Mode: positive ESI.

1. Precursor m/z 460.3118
70.0653 ... 9
86.0965 ... 8
87.0441 ... 4 (C4H7O2+)
89.0598 ... 100 (C4H9O2+)
90.0631 ... 14
133.0860 ... 74 (C6H13O3+)
134.0896 ... 11
177.1122 ... 24 (C8H17O4+)
415.2533 ... 46 (C18H39O10+ (loss of C2H7N))
460.3149 ... 13 (C20H46NO10+ precursor)
ID: [M+NH4]+ of C20H42O10; best candidate, uncertain: PEG-10EO, CCOCCOCCOCCOCCOCCOCCOCCOCCOCCO. (p = 0.54). RT 2.3 min.
Structure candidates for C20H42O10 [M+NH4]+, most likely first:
PEG-10EO, CCOCCOCCOCCOCCOCCOCCOCCOCCOCCO (0.54)
something else (0.46)

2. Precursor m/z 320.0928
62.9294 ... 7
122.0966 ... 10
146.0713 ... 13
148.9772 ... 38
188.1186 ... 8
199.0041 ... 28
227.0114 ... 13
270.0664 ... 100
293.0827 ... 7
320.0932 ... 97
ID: By mass alone: 146.0713 C8H8N3+, 122.0966 C8H12N+. Formula: undetermined. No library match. RT 2.3 min.

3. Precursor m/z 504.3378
70.0651 ... 18
86.0964 ... 16
87.0441 ... 12 (C4H7O2+)
89.0598 ... 100 (C4H9O2+)
90.0629 ... 11
103.0393 ... 10 (C4H7O3+)
133.0860 ... 66 (C6H13O3+)
177.1123 ... 22 (C8H17O4+)
459.2820 ... 20
504.3368 ... 6 (C22H50NO11+ precursor)
ID: Ion formula probably C22H50NO11+. (p = 0.70). RT 2.3 min.

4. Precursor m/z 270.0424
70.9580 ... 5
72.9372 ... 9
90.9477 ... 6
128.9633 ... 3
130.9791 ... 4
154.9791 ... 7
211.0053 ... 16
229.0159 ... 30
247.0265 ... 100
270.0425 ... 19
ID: Likely metal adduct ion. (p = 0.51). RT 2.3 min.

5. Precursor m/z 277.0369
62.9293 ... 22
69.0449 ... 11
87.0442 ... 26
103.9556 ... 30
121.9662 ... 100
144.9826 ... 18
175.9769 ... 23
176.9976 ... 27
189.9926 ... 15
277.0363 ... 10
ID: By mass alone: 87.0442 C4H7O2+, 69.0449 C3H5N2+. Formula: undetermined. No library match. RT 2.4 min.

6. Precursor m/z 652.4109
70.0652 ... 5
86.0965 ... 4
87.0441 ... 17 (C4H7O2+)
89.0597 ... 100 (C4H9O2+)
131.0705 ... 5 (C6H11O3+)
133.0860 ... 61 (C6H13O3+)
175.0965 ... 4
177.1121 ... 22 (C8H17O4+)
221.1383 ... 5 (C10H21O5+)
635.3812 ... 3
ID: Ion formula probably C28H62NO15+. (p = 0.90). RT 2.4 min.

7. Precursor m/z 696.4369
70.0651 ... 6
84.0808 ... 6
86.0964 ... 6
87.0441 ... 17 (C4H7O2+)
89.0597 ... 100 (C4H9O2+ (piece *CCOCCO))
131.0703 ... 4 (C6H11O3+)
133.0860 ... 59 (C6H13O3+ (piece *CCOCCOCCO))
175.0970 ... 4 (C8H15O4+)
177.1121 ... 21 (C8H17O4+ (piece *CCOCCOCCOCCO))
221.1380 ... 6 (C10H21O5+ (piece *CCOCCOCCOCCOCCO))
ID: [M+NH4]+ of C30H62O16, probably HO-PEG15-OH, OCCOCCOCCOCCOCCOCCOCCOCCOCCOCCOCCOCCOCCOCCOCCO. (p = 0.88). RT 2.4 min.
Structure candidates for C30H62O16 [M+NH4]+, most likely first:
HO-PEG15-OH, OCCOCCOCCOCCOCCOCCOCCOCCOCCOCCOCCOCCOCCOCCOCCO (0.88)
something else (0.12)

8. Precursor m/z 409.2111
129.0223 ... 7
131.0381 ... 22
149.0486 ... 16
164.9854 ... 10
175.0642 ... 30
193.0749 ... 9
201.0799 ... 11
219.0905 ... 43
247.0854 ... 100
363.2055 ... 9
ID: Likely metal adduct ion. (p = 0.62). RT 2.5 min.

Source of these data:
Acquired on: Q Exactive
Run type: blank
Method: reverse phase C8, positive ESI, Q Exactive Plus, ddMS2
Project: Mice GIMap Large-Intestine Positive
